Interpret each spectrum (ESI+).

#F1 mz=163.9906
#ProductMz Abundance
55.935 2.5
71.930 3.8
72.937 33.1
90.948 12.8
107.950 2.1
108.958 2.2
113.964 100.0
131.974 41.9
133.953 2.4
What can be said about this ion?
Reads as inorganic or metal-containing ion. tR 7.4 min.

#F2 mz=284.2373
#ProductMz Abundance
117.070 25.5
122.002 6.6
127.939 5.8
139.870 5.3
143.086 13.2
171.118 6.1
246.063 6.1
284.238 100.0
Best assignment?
Fragment formulas: 143.086 C11H11+, 117.070 C9H9+. Ion formula probably C20H30N+. tR 5.1 min.

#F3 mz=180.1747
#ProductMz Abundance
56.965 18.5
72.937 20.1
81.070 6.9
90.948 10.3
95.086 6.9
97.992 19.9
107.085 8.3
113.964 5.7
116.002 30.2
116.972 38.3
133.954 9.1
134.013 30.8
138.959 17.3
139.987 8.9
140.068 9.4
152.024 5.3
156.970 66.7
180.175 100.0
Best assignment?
Composition C12H22N+; not identified further. Possibly formed in the source. Much of the strong signal is not assigned to this ion. tR 4.3 min.

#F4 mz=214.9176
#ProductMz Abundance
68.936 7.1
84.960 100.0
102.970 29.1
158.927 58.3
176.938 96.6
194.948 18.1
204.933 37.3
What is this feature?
Reads as inorganic or metal-containing ion. tR 3.8 min.

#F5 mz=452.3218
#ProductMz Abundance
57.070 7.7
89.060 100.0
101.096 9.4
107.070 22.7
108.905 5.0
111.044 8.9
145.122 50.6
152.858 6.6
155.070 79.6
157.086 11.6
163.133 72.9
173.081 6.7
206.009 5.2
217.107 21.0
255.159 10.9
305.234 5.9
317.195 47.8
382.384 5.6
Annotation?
Fragments: 163.133 C8H19O3+, 155.070 C8H11O3+, 89.060 C4H9O2+. Tentatively Bis[2-(2-butoxyethoxy)ethyl] hexandioate, CCCCOCCOCCOC(=O)CCCCC(=O)OCCOCCOCCCC (C22H42O8, [M+NH4]+). tR 6.4 min.
Candidates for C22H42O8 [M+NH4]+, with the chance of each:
70% Bis[2-(2-butoxyethoxy)ethyl] hexandioate, CCCCOCCOCCOC(=O)CCCCC(=O)OCCOCCOCCCC
3% bis[2-(2-butoxyethoxy)ethyl] 2-propylpropanedioate, CCCCOCCOCCOC(=O)C(CCC)C(=O)OCCOCCOCCCC
27% none of these

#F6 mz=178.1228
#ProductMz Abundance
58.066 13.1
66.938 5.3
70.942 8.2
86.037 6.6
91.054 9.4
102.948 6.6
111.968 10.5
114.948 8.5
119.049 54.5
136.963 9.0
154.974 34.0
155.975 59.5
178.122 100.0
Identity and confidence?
Neutral losses: C3H9N to 119.049. Fragments: 119.049 C8H7O+, 58.066 C3H8N+. C11H16NO+; most likely C11H15NO as [M+H]+. No structure assigned. tR 7.7 min.

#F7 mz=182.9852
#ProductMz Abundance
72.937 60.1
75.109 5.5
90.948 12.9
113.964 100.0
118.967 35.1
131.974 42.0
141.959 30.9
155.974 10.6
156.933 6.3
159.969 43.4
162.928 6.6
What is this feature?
Reads as inorganic or metal-containing ion. tR 4.1 min.

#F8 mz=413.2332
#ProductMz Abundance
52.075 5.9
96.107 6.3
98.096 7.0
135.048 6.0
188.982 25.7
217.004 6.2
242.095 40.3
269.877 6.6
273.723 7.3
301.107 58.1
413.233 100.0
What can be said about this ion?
Peaks explained: 301.107 C12H22NaO5S+, 188.982 C4H6NaO5S+, 135.048 C5H11O2S+. C20H38NaO5S+; most likely C20H38O5S as [M+Na]+. No structure assigned. tR 7.7 min.
Candidates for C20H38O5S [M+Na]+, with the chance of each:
11% CCCCC(CC)COC(=O)CS(=O)CC(=O)OCC(CC)CCCC (in silico)
89% none of these

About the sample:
Organism or sample type: Mus musculus
Acquired on: Q Exactive
Study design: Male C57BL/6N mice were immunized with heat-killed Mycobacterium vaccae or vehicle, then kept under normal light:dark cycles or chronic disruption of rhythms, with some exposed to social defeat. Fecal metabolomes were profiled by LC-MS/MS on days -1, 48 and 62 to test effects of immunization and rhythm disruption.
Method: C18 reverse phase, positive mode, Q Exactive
Run type: standard
Material: six standard mix (sulfamethazine, sulfamethizole, sulfachloropyridazine, amitriptyline, coumarin 314)
Strain: C57BL/6N
Project: ONR Primary - Stool
MassIVE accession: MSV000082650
